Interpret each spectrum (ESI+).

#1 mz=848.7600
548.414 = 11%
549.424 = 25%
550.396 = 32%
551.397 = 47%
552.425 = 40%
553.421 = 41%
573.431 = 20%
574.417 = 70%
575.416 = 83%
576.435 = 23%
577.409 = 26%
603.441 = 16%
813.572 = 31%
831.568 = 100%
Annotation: Tentative composition C53H100NO6+. What was isolated is the M+2 isotope of that ion. Elutes at 27.2 min.

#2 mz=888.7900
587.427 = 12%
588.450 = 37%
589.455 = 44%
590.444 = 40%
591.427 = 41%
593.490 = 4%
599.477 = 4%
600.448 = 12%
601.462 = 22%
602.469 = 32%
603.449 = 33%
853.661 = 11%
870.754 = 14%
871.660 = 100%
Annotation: Tentative composition C56H104NO6+. What was isolated is the M+2 isotope of that ion. Elutes at 27.3 min.

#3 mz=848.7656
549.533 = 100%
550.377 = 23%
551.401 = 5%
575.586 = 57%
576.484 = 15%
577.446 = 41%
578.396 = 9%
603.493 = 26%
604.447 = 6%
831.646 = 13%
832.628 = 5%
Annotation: Tentative composition C53H102NO6+. This scan alone may not settle the call. Elutes at 27.4 min.

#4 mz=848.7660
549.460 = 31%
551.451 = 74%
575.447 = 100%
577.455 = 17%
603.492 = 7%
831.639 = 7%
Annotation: Tentative composition C53H102NO6+. This scan alone may not settle the call. Much of the strong signal is not assigned to this ion. Elutes at 27.5 min.

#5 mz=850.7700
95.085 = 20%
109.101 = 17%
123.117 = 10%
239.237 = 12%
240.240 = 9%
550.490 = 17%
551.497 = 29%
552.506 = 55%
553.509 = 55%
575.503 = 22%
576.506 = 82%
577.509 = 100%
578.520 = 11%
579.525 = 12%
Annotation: Tentative composition C53H102NO6+. What was isolated is the M+2 isotope of that ion. Elutes at 27.5 min.

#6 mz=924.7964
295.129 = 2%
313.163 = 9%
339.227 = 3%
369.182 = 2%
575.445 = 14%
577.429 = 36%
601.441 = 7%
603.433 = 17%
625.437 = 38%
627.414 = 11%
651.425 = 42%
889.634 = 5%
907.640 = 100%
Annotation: Composition C59H106NO6+; not identified further. Much of the strong signal is not assigned to this ion. Elutes at 27.3 min.

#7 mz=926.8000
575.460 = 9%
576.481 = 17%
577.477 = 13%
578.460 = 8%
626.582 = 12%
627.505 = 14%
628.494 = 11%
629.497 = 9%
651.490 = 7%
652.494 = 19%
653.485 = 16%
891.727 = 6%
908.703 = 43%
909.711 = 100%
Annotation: Tentative composition C59H106NO6+. What was isolated is the M+2 isotope of that ion. Elutes at 27.3 min.

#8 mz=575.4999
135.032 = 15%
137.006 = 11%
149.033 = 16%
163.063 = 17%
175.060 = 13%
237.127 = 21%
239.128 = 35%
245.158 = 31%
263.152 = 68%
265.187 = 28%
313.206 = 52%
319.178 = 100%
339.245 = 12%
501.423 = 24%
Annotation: Composition C37H67O4+; not identified further. This scan alone may not settle the call. Much of the strong signal is not assigned to this ion. Elutes at 27.5 min.

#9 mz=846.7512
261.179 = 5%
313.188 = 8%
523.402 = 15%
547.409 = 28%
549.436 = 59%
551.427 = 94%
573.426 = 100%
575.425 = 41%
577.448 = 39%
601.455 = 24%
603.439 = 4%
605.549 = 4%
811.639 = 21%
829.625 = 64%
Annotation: Composition C53H100NO6+; not identified further. This scan alone may not settle the call. Much of the strong signal is not assigned to this ion. Elutes at 27.3 min.

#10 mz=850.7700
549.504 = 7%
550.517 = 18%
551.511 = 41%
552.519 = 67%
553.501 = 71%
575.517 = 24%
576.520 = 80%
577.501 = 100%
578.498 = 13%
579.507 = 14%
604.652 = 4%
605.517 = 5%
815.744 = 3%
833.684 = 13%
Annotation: Tentative composition C53H102NO6+. What was isolated is the M+2 isotope of that ion. Elutes at 27.6 min.

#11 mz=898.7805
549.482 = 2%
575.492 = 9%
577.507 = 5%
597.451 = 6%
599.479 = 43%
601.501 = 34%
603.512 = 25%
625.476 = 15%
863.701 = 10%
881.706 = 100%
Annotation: Tentative composition C57H104NO6+. Much of the strong signal is not assigned to this ion. Elutes at 27.2 min.

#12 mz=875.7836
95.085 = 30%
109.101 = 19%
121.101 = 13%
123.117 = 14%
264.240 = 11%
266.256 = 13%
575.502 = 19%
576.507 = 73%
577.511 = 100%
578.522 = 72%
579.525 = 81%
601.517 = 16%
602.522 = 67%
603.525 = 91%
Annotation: Composition C55H104NO6+; not identified further. What was isolated is the M+1 isotope of that ion. Elutes at 27.6 min.

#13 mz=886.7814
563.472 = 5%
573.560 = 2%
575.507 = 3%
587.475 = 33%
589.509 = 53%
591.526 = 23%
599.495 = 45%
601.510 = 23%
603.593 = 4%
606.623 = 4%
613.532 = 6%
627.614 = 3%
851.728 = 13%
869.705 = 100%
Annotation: Composition C56H104NO6+; not identified further. Elutes at 27.4 min.

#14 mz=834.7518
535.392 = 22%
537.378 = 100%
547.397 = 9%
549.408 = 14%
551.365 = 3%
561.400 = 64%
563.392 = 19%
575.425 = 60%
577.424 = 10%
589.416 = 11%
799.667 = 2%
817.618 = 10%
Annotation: Tentative composition C52H100NO6+. Much of the strong signal is not assigned to this ion. Elutes at 27.3 min.

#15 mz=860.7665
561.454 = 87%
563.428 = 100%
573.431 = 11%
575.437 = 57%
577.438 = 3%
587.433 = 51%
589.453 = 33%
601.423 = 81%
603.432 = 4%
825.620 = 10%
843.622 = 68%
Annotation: Tentative composition C54H102NO6+. Elutes at 27.2 min.

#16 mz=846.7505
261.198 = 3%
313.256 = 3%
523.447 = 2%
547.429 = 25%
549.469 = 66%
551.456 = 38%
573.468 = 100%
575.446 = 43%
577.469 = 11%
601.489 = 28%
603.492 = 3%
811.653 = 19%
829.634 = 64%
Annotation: Tentative composition C53H100NO6+. This scan alone may not settle the call. Much of the strong signal is not assigned to this ion. Elutes at 27.1 min.

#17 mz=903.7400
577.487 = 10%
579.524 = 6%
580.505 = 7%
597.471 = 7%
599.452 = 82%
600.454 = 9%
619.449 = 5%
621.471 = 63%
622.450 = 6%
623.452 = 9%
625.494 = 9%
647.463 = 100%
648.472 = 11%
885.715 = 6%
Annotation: Composition C57H100NaO6+; not identified further. This scan alone may not settle the call. Elutes at 27.3 min.

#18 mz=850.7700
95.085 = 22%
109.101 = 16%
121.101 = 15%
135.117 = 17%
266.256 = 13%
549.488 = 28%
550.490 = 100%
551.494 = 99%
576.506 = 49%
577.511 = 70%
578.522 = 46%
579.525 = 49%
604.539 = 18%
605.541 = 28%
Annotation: Composition C53H102NO6+; not identified further. What was isolated is the M+2 isotope of that ion. Elutes at 27.4 min.

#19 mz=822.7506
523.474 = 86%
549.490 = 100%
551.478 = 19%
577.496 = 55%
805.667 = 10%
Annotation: Composition C51H100NO6+; not identified further. This scan alone may not settle the call. Elutes at 27.4 min.

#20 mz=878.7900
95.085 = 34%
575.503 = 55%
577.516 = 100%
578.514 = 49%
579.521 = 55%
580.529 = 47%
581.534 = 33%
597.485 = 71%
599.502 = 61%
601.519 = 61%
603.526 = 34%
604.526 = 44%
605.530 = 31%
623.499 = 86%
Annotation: Small ions: 95.085 C7H11+. Elutes at 27.6 min.

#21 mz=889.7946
327.400 = 2%
589.484 = 54% <C37H65O5+>
590.506 = 100%
591.529 = 40% <C33H71N2O6+>
592.508 = 71% <C37H68O5+•>
601.510 = 49%
602.491 = 100% <C38H66O5+•>
603.510 = 10% <C37H67N2O4+>
604.532 = 21% <C38H70NO4+>
618.665 = 2%
854.708 = 11%
871.787 = 4% <C55H103N2O5+ loss of H2O>
872.752 = 75%
Annotation: Tentative composition C55H105N2O6+. Another ion of the same compound would help confirm this. Elutes at 27.6 min.

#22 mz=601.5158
93.070 = 13% <C7H9+>
95.085 = 52% <C7H11+>
97.101 = 16% <C7H13+>
107.085 = 12% <C8H11+>
109.101 = 36% <C8H13+>
121.101 = 28% <C9H13+>
123.117 = 22% <C9H15+>
135.117 = 26% <C10H15+>
137.132 = 12% <C10H17+>
149.132 = 16% <C11H17+>
263.237 = 21% <C18H31O+>
265.252 = 17% <C18H33O+>
545.492 = 10% <C36H65O3+ loss of C3H4O>
601.519 = 100% <precursor>
Annotation: Likely formula C39H70O5 ([M+H-H2O]+, ion C39H69O4+). Elutes at 27.5 min.

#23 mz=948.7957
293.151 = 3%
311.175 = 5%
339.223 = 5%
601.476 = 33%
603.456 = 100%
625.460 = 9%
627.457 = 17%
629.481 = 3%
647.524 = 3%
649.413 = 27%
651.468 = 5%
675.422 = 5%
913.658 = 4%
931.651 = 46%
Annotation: Tentative composition C61H106NO6+. This scan alone may not settle the call. Elutes at 27.2 min.

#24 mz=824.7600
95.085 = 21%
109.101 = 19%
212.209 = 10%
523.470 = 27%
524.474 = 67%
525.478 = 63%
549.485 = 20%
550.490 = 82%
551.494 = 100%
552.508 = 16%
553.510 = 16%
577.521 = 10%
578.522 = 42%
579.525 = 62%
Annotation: Tentative composition C51H100NO6+. What was isolated is the M+2 isotope of that ion. Elutes at 27.4 min.

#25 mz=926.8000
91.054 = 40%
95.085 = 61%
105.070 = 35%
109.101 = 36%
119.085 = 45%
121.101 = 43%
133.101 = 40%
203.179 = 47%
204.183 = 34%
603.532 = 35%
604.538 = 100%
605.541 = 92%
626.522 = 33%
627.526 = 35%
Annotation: Tentative composition C59H106NO6+. Class: Glycerolipids. What was isolated is the M+2 isotope of that ion. Elutes at 27.4 min.

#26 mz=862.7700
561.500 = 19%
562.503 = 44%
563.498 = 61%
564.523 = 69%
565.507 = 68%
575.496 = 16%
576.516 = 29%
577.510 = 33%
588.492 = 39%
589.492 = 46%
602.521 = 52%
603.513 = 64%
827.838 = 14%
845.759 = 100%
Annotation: Tentative composition C54H102NO6+. What was isolated is the M+2 isotope of that ion. Elutes at 27.2 min.

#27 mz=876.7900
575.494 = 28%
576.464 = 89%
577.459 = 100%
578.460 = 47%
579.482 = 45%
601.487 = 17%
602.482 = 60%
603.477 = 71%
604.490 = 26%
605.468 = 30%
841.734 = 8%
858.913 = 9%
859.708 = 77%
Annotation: Tentative composition C55H104NO6+. What was isolated is the M+2 isotope of that ion. Elutes at 27.4 min.

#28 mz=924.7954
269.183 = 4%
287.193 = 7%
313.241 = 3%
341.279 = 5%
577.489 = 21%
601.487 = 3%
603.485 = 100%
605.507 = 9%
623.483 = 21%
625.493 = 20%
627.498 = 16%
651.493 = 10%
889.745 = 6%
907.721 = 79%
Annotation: Tentative composition C59H106NO6+. Elutes at 27.5 min.

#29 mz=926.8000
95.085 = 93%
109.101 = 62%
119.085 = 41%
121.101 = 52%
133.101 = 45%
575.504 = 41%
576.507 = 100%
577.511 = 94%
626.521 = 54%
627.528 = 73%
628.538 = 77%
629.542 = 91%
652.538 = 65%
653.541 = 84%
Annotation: Tentative composition C59H106NO6+. Elutes at 27.2 min.

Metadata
Source: Homo sapiens
Instrument: LTQ Velos ETD
Method: LC-MS/MS lipidomics positive mode
Material: blood plasma
Clinical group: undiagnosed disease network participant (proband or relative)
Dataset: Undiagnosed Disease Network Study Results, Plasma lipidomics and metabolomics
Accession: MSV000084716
